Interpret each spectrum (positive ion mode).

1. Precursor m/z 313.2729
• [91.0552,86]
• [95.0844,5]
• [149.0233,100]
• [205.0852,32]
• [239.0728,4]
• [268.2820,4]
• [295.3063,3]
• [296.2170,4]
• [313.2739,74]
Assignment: Ion formula probably C19H37O3+. Another ion of the same compound would help confirm this. RT = 155 s

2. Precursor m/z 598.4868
• [89.0613,2]
• [133.0835,3]
• [177.1134,2]
• [242.2467,1]
• [256.3002,24] C17H38N+
• [257.3098,3]
• [258.3046,1]
• [299.2949,2] C19H39O2+
• [320.1135,1]
• [343.3170,2]
• [358.3047,3]
• [371.2272,3] C16H35O9+
• [478.3528,5]
• [538.1801,2]
• [538.2328,1]
• [581.4645,25] C31H65O9+ (NH3 lost)
• [589.8688,3]
• [598.4870,100] C31H68NO9+ precursor
Assignment: Composition C31H68NO9+; not identified further. Class: Organooxygen compounds. This scan alone may not settle the call. (p = 0.95). RT = 178 s

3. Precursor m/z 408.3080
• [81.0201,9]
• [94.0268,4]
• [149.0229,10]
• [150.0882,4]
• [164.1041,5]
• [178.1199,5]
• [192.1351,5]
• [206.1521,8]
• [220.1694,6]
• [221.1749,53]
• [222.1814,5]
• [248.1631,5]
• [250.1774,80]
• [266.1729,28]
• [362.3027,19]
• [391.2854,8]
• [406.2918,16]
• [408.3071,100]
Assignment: Precursor loses CH2O2 to 362.3027. Ranked ion formulas (unconfirmed): C22H43NNaO4+ 0.09. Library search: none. RT = 183 s

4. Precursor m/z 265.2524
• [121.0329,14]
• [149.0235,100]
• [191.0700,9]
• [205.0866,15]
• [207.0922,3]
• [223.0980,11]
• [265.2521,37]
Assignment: Ion formula probably C18H33O+. Another ion of the same compound would help confirm this. Some main peaks are unassigned, so the spectrum may be mixed. RT = 165 s

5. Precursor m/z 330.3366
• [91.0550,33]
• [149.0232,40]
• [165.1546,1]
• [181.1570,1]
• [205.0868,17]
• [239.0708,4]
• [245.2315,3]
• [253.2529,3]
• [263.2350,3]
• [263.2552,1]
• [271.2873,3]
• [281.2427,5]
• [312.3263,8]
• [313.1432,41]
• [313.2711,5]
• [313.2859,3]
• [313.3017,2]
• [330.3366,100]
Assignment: Ion formula probably C20H44NO2+. RT = 155 s

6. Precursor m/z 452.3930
• [89.0613,7]
• [133.0860,9]
• [239.1487,16] C10H23O6+
• [435.2914,3]
• [435.3678,100] C24H51O6+ (NH3 lost)
• [452.3944,76] C24H54NO6+ precursor
Assignment: [M+NH4]+ of C24H50O6; a weak lead is CCCCCCCCCCCCCCOCCOCCOCCOCCOCCO or something close to it. Class: Organooxygen compounds. (p = 0.63). RT = 157 s.
Possible structures for C24H50O6 [M+NH4]+ (probability): CCCCCCCCCCCCCCOCCOCCOCCOCCOCCO (0.63); other (0.37)

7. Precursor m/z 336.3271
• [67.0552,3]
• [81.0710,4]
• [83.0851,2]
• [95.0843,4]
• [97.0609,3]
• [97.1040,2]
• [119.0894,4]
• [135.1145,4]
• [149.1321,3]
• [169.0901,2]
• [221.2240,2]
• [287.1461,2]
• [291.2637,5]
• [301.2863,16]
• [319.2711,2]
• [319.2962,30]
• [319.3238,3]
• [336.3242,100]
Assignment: By mass alone: 149.1321 C11H17+, 83.0851 C6H11+, 81.0710 C6H9+, 67.0552 C5H7+. No confident formula. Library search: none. RT = 162 s

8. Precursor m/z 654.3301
• [376.3206,3]
• [525.1752,10]
• [581.2422,36] C29H43O8P2+ (C4H11N lost)
• [637.3037,100] C33H51O8P2+ (NH3 lost)
• [654.3276,26] C33H54NO8P2+ precursor
Assignment: [M+NH4]+ of C33H50O8P2; best candidate, uncertain: CC(C)(C)c1ccc(OP2(=O)OCC3(CO2)COP(=O)(Oc2ccc(C(C)(C)C)cc2C(C)(C)C)OC3)c(C(C)(C)C)c1. (p = 0.63). RT = 156 s.
Possible structures for C33H50O8P2 [M+NH4]+ (probability): CC(C)(C)c1ccc(OP2(=O)OCC3(CO2)COP(=O)(Oc2ccc(C(C)(C)C)cc2C(C)(C)C)OC3)c(C(C)(C)C)c1 (0.63); other (0.37)

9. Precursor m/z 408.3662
• [89.0599,12]
• [130.1584,4]
• [133.0906,5]
• [149.0226,37]
• [151.0972,4]
• [167.0411,4]
• [177.1087,8]
• [195.1229,69] C8H19O5+
• [221.1685,5]
• [227.1508,3]
• [236.1514,3]
• [250.1792,5]
• [251.0437,21]
• [279.1519,6]
• [391.2136,8]
• [391.2737,19]
• [391.2944,6]
• [391.3421,100] C22H47O5+ (NH3 lost)
Assignment: [M+NH4]+ of C22H46O5; a weak lead is 2-[2-[2-(2-tetradecoxyethoxy)ethoxy]ethoxy]ethanol, CCCCCCCCCCCCCCOCCOCCOCCOCCO or something close to it. Class: Organooxygen compounds. This scan alone may not settle the call. (p = 0.53). RT = 157 s.
Possible structures for C22H46O5 [M+NH4]+ (probability): 2-[2-[2-(2-tetradecoxyethoxy)ethoxy]ethoxy]ethanol, CCCCCCCCCCCCCCOCCOCCOCCOCCO (0.53); other (0.47)

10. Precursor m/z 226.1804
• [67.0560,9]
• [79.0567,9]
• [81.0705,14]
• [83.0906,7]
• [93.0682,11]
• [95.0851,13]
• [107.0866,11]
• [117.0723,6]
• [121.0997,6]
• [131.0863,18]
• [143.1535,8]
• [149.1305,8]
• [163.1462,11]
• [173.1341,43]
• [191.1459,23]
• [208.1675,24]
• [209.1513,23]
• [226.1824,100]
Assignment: By mass alone: 107.0866 C8H11+, 95.0851 C7H11+, 81.0705 C6H9+. No confident formula. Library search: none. RT = 182 s

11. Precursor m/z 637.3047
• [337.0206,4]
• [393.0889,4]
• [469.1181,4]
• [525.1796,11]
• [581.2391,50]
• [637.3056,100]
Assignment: Ion formula probably C33H51O8P2+. Another ion of the same compound would help confirm this. RT = 158 s

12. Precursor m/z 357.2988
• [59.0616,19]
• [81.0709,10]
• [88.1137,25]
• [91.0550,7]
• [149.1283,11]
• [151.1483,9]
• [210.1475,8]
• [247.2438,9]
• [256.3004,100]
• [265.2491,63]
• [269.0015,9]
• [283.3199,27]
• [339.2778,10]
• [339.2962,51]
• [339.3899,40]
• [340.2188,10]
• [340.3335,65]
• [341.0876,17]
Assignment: Ion formula probably C21H41O4+. RT = 180 s

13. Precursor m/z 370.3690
• [109.1009,3]
• [123.1171,3]
• [137.1327,5] C10H17+
• [151.1469,6]
• [335.2024,4]
• [335.2924,6]
• [353.3410,100] C23H45O2+ (NH3 lost)
• [370.3707,17] C23H48NO2+ precursor
Assignment: C23H48NO2+; most likely C23H44O2 as [M+NH4]+. No structure assigned. (p = 0.72). RT = 168 s

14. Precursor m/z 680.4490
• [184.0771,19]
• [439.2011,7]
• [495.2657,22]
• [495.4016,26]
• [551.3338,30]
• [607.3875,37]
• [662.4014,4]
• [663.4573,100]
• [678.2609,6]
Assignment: Ion formula probably C34H67NO10P+. This scan alone may not settle the call. RT = 158 s

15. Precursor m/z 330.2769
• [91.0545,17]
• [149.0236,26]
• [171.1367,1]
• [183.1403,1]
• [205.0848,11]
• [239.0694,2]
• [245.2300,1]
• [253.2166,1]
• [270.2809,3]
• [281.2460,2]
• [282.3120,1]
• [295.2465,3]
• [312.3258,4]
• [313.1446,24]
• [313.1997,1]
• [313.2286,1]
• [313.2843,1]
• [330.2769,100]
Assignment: Composition C20H37NNaO+; not identified further. Another ion of the same compound would help confirm this. RT = 175 s

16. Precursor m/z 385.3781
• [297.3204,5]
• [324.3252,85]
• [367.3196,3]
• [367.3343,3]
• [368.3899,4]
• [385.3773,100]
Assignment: Ranked ion formulas (unconfirmed): C23H49N2O2+ 0.82. If right, neutral C23H48N2O2, [M+H]+. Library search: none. RT = 170 s

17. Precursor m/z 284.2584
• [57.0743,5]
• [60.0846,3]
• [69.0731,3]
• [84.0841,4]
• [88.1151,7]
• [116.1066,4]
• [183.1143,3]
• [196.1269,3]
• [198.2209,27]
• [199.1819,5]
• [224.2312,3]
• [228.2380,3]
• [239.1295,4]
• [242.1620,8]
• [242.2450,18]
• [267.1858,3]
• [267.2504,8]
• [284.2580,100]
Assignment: Ion formula probably C17H34NO2+. RT = 154 s

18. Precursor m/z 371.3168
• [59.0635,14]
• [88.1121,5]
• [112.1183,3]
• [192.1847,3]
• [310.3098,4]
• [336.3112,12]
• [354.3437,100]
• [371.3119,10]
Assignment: Ion formula probably C22H43O4+. This scan alone may not settle the call. Some main peaks are unassigned, so the spectrum may be mixed. RT = 166 s

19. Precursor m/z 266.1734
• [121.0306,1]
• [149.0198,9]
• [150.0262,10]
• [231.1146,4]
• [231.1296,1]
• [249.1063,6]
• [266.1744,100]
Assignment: Composition C13H25NNaO3+; not identified further. Another ion of the same compound would help confirm this. RT = 183 s

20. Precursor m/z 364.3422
• [89.0589,10]
• [133.0849,4]
• [149.0212,4]
• [151.0950,21]
• [248.1002,4]
• [265.0975,46]
• [329.1902,6]
• [347.3155,100] C20H43O4+ (NH3 lost)
• [364.3403,30] C20H46NO4+ precursor
Assignment: [M+NH4]+ of C20H42O4; a weak lead is 2-[2-(2-tetradecoxyethoxy)ethoxy]ethanol, CCCCCCCCCCCCCCOCCOCCOCCO or something close to it. Class: Organooxygen compounds. This scan alone may not settle the call. (p = 0.65). RT = 167 s.
Possible structures for C20H42O4 [M+NH4]+ (probability): 2-[2-(2-tetradecoxyethoxy)ethoxy]ethanol, CCCCCCCCCCCCCCOCCOCCOCCO (0.65); other (0.35)

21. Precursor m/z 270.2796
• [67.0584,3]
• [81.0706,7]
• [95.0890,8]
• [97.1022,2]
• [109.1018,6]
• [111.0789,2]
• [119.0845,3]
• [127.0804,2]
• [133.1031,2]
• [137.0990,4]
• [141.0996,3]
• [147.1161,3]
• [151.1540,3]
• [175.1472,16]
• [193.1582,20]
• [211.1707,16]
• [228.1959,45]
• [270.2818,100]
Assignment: No confident formula. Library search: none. RT = 180 s

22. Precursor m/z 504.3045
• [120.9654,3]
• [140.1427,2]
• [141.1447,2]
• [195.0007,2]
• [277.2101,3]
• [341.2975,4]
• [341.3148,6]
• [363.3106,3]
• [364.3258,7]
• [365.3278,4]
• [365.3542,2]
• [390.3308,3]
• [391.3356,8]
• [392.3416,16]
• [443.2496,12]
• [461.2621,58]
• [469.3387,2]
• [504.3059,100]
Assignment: Composition C23H48NNaO7P+; not identified further. This scan alone may not settle the call. RT = 153 s

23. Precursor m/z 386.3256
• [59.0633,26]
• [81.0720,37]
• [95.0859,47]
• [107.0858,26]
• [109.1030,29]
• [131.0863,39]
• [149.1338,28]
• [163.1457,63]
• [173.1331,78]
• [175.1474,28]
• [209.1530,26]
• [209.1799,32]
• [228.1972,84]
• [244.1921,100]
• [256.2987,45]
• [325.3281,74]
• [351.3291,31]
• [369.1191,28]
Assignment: Ion formula probably C22H44NO4+. This scan alone may not settle the call. RT = 180 s

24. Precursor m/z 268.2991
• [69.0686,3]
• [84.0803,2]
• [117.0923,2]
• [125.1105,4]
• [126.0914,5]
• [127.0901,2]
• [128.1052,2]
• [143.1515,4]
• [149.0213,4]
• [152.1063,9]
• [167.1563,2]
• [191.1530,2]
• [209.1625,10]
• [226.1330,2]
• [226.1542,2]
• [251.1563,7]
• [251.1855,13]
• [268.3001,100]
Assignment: Ion formula probably C18H38N+. This scan alone may not settle the call. RT = 156 s

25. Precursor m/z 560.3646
• [104.1082,2] C5H14NO+
• [149.0236,1]
• [256.3013,4] C17H38N+
• [279.1561,1]
• [282.3155,34] C19H40N+
• [355.3229,1]
• [419.3558,2]
• [501.2955,23] C24H47NaO7P+ (C3H9N lost)
• [528.4810,1]
• [560.3694,100] C27H56NNaO7P+ precursor
Assignment: Ion formula probably C27H56NNaO7P+. (p = 0.53). RT = 174 s

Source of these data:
Species: Mus musculus
Study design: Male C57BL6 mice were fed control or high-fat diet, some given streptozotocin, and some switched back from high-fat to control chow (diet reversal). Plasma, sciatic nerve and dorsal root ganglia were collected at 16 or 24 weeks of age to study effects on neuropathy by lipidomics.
Time: 24 weeks of age
Treatment: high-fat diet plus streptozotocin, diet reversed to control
Strain: C57BL/6
Material: dorsal root ganglia
Project: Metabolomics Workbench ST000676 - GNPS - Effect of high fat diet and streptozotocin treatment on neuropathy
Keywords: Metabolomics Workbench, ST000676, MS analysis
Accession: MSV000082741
